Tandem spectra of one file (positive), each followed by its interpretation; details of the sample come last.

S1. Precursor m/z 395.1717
395.1698|37[C21H23N4O4+ precursor] 238.1187|24[C11H16N3O3+] 227.1177|32[C14H15N2O+]
221.0916|7[C11H13N2O3+] 220.1081|47[C11H14N3O2+] 202.0975|17[C11H12N3O+]
174.1030|10[C10H12N3+] 158.0602|12[C10H8NO+] 130.0652|68[C9H8N+]
70.0654|100[C4H8N+]
Call: C21H23N4O4+; most likely C21H22N4O4 as [M+H]+. No structure assigned. RT 177 s.

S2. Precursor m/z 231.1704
231.1703|100[C11H23N2O3+ precursor] 185.1323|7 156.1382|32[C9H18NO+ (loss of C2H5NO2)]
128.1431|7[C8H18N+] 117.0656|7[C4H9N2O2+] 99.0804|7[C6H11O+]
89.0709|23[C3H9N2O+] 71.0858|7[C5H11+] 60.0448|21[C2H6NO+]
58.0656|24[C3H8N+]
Call: C11H23N2O3+; most likely C11H22N2O3 as [M+H]+. No structure assigned. RT 178 s.

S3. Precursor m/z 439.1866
439.1858|85[C24H27N2O6+ precursor] 422.1597|56[C24H24NO6+ (loss of NH3)] 323.0911|72[C19H15O5+]
293.2049|41 256.0602|60[C14H10NO4+] 205.1052|39
204.1018|47[C12H14NO2+] 201.0543|100[C12H9O3+] 147.0439|52[C9H7O2+]
72.0810|75[C4H10N+]
Call: C24H27N2O6+; most likely C24H26N2O6 as [M+H]+. No structure assigned. RT 179 s.

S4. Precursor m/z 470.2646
470.2635|51[C26H36N3O5+ precursor] 324.2269|18[C17H30N3O3+] 294.2169|33[C16H28N3O2+]
236.1284|21[C13H18NO3+] 206.1179|54[C12H16NO2+] 204.1016|20[C12H14NO2+]
177.0546|100[C10H9O3+] 147.0439|33[C9H7O2+] 145.0284|22[C9H5O2+]
72.0811|38[C4H10N+]
Call: C26H36N3O5+; most likely C26H35N3O5 as [M+H]+. No structure assigned. RT 180 s.
Structure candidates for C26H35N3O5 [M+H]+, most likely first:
  COc1cc(C=CC(=O)N(CCCCNCCCN)C(=O)CCc2ccc(O)cc2)ccc1O (in silico) 0.08
  COc1cc(C=CC(=O)N(CCCCN)CCCNC(=O)CCc2ccc(O)cc2)ccc1O (in silico) 0.04
  other 0.88

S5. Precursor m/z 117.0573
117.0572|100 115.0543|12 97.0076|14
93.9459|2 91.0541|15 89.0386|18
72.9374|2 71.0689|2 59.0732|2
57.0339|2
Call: Fragments with one fitting formula: 89.0386 C7H5+. RT 180 s.

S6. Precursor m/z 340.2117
340.2134|100[C18H30NO5+ precursor] 322.2013|58[C18H28NO4+ (loss of H2O)] 304.1908|38[C18H26NO3+ (loss of 2 H2O)]
286.1789|8 178.0577|64 177.0545|40[C10H9O3+]
169.0352|10 152.0705|18[C8H10NO2+] 146.0318|8
126.0220|8
Call: Ion formula probably C18H30NO5+. RT 181 s.

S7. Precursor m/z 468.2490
468.2497|41[C26H34N3O5+ precursor] 322.2122|48[C17H28N3O3+] 305.1861|16[C17H25N2O3+]
292.2018|50[C16H26N3O2+] 234.1123|61[C13H16NO3+] 204.1018|51[C12H14NO2+]
177.0545|100[C10H9O3+] 147.0439|53[C9H7O2+] 145.0282|23[C9H5O2+]
72.0810|37[C4H10N+]
Call: [M+H]+ of C26H33N3O5; a weak lead is COc1cc(C=CC(=O)NCCCCN(CCCN)C(=O)C=Cc2ccc(O)cc2)ccc1O or something close to it. Class: Cinnamic acids and derivatives. RT 182 s.
Structure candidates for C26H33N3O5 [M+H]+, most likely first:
  COc1cc(C=CC(=O)NCCCCN(CCCN)C(=O)C=Cc2ccc(O)cc2)ccc1O 0.12
  COc1cc(C=CC(=O)NCCCCNCCCNC(=O)C=Cc2ccc(O)cc2)ccc1O 0.11
  COc1cc(C=CC(=O)N(CCCCN)CCCNC(=O)C=Cc2ccc(O)cc2)ccc1O 0.10
  COc1cc(C=CC(=O)NCCCNCCCCNC(=O)C=Cc2ccc(O)cc2)ccc1O 0.05
  other 0.62

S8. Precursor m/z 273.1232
273.1232|98[C15H17N2O3+ precursor] 162.0548|36[C9H8NO2+] 84.0808|100[C5H10N+]
Call: Ion formula probably C15H17N2O3+. RT 182 s.

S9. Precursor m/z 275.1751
275.1747|59[C16H23N2O2+ precursor] 204.1019|100[C12H14NO2+ (*CCCNC(=O)C=Cc1ccc(O)cc1)] 190.0497|7
172.0391|5 147.0440|40[C9H7O2+ coumaroyl acylium] 129.1387|3
85.0842|6 84.0809|12[C5H10N+ (*CN1CCCC1)] 72.0810|15[C4H10N+ (*N1CCCC1)]
Call: Likely O=C(C=Cc1ccc(O)cc1)NCCCN1CCCC1 (C16H22N2O2, [M+H]+). RT 183 s.
Structure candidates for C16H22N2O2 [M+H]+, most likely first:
  O=C(C=Cc1ccc(O)cc1)NCCCN1CCCC1 0.71
  other 0.29

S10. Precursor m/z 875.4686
710.7687|7 471.0739|7 438.2379|100[C25H32N3O4+]
292.2013|68[C16H26N3O2+] 275.1760|18[C16H23N2O2+] 274.1917|9[C16H24N3O+]
221.1279|12[C12H17N2O2+] 204.1014|62[C12H14NO2+] 147.0439|49[C9H7O2+]
72.0809|15[C4H10N+]
Call: Ion formula probably C50H63N6O8+. RT 184 s.

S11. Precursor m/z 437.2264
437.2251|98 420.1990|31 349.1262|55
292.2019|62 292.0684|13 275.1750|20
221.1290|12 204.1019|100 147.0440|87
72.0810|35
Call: C25H30N3O4+; most likely C25H29N3O4 as [M+H]+. No structure assigned. What was isolated is the M+1 isotope of that ion. RT 185 s.

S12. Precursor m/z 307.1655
289.2016|35 289.1510|9 261.1035|19
188.1068|67[C12H14NO+] 164.0703|34[C9H10NO2+] 140.1070|100[C8H14NO+]
138.0913|10[C8H12NO+] 105.0335|62[C7H5O+] 84.0809|91[C5H10N+]
70.0654|10[C4H8N+]
Call: C16H23N2O4+; most likely C16H22N2O4 as [M+H]+. No structure assigned. This scan alone may not settle the call. RT 187 s.

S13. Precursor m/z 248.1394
248.1389|100[C13H18N3O2+ precursor] 230.1528|9 175.0666|4
150.0662|20[C7H8N3O+ (loss of C6H10O)] 149.0582|6[C7H7N3O+•] 146.0362|4[C9H6O2+•]
112.1119|5[C7H14N+] 111.0680|7 110.0602|4[C6H8NO+]
84.0808|4[C5H10N+]
Call: Ion formula probably C13H18N3O2+. RT 189 s.

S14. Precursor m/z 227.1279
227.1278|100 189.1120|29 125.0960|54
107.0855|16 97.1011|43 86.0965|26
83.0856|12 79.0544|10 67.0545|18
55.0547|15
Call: Fragments with one fitting formula: 125.0960 C8H13O+, 107.0855 C8H11+, 97.1011 C7H13+, 86.0965 C5H12N+, 83.0856 C6H11+, 79.0544 C6H7+, 67.0545 C5H7+. RT 189 s.

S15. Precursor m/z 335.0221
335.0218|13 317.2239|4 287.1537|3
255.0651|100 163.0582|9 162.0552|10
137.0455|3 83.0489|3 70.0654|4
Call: Candidate ion formulas, none certain: C15H11O7S+, score 0.10. Precursor loses SO3 to 255.0651. RT 191 s.

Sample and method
Source given for the study: environmental samples
Acquired on: Q Exactive
This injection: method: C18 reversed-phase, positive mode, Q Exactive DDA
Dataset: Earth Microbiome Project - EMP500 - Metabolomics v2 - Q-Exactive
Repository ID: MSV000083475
